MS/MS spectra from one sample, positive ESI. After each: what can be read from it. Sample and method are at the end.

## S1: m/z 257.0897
m/z: 257.089 Int.: 100 C12H14N2NaO3+ (precursor)
m/z: 86.096 Int.: 24
m/z: 70.065 Int.: 17 C4H8N+
m/z: 205.098 Int.: 13 C11H13N2O2+ (CHNaO lost)
m/z: 196.094 Int.: 10
m/z: 110.071 Int.: 10
m/z: 84.081 Int.: 8 C5H10N+
m/z: 126.091 Int.: 8 C7H12NO+
m/z: 116.070 Int.: 5 C5H10NO2+
m/z: 55.055 Int.: 5 C4H7+
Call: Ion formula C12H14N2NaO3+; adduct and structure open. This ion alone may not settle the call. Confidence 0.98. tR 2.9 min.

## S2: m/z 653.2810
m/z: 311.138 Int.: 100 C18H19N2O3+
m/z: 452.218 Int.: 95 C25H30N3O5+
m/z: 86.097 Int.: 80 C5H12N+
m/z: 140.071 Int.: 63 C7H10NO2+
m/z: 164.071 Int.: 58 C9H10NO2+
m/z: 327.134 Int.: 58 C18H19N2O4+
m/z: 70.065 Int.: 57 C4H8N+
m/z: 287.139 Int.: 56 C16H19N2O3+
m/z: 148.076 Int.: 53 C9H10NO+
m/z: 468.214 Int.: 45 C25H30N3O6+
Call: Tentative composition C33H41N4O10+. Confidence 0.54. tR 2.9 min.

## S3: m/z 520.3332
m/z: 89.060 Int.: 100 C4H9O2+
m/z: 133.086 Int.: 62 C6H13O3+
m/z: 86.097 Int.: 21
m/z: 70.065 Int.: 20
m/z: 177.113 Int.: 13 C8H17O4+
m/z: 87.044 Int.: 9 C4H7O2+
m/z: 72.081 Int.: 8
m/z: 84.081 Int.: 8
m/z: 136.076 Int.: 7
m/z: 110.071 Int.: 6
Call: Tentative composition C22H50NO12+. Confidence 0.79. tR 2.9 min.
